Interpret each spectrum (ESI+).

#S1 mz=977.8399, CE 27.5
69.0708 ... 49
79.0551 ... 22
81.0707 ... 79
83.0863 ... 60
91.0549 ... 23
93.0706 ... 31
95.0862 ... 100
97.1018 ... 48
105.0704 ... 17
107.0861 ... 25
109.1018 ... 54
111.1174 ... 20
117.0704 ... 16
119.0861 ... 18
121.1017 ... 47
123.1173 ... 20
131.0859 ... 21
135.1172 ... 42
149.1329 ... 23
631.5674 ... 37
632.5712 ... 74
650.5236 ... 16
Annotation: Ion formula probably C63H110NO6+. Retention 1242 s.

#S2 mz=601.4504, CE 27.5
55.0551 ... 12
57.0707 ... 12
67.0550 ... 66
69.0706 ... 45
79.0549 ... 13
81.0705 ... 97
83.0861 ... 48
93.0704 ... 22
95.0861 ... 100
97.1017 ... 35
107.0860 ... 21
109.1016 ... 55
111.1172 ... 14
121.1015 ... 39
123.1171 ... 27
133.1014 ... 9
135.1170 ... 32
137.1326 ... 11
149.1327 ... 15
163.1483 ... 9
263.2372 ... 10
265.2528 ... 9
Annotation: Low-mass fragments fit 133.1014 C10H13+, 111.1172 C8H15+, 109.1016 C8H13+, 107.0860 C8H11+, 97.1017 C7H13+, 95.0861 C7H11+, 93.0704 C7H9+, 83.0861 C6H11+, 81.0705 C6H9+, 79.0549 C6H7+, 69.0706 C5H9+, 67.0550 C5H7+, 57.0707 C4H9+. Formula candidates: C34H65O6S+ 0.16; C36H62N2O3P+ 0.09. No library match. The spectrum may be mixed. Retention 1244 s.

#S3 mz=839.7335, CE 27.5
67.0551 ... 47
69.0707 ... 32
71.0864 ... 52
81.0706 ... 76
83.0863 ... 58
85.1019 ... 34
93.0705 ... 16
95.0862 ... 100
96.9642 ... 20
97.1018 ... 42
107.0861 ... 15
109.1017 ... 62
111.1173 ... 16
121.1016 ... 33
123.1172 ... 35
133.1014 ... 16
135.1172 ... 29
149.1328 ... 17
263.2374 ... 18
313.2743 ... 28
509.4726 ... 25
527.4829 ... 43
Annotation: Low-mass fragments fit 133.1014 C10H13+, 111.1173 C8H15+, 109.1017 C8H13+, 107.0861 C8H11+, 97.1018 C7H13+, 95.0862 C7H11+, 93.0705 C7H9+, 85.1019 C6H13+, 83.0863 C6H11+, 81.0706 C6H9+, 71.0864 C5H11+, 69.0707 C5H9+, 67.0551 C5H7+. No confident formula. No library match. Retention 1242 s.

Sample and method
Organism: Homo sapiens
Mass spectrometer: Thermo Q Exactive Orbitrap
Preparation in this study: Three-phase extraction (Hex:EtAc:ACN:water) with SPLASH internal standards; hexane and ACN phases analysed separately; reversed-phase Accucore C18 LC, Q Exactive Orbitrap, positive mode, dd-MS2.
Extract: hexane phase (neutral lipids)
Material: adipose tissue
Clinical group: healthy
Sample: extraction phase: HEX; sample source: Gluteal WAT
Dataset: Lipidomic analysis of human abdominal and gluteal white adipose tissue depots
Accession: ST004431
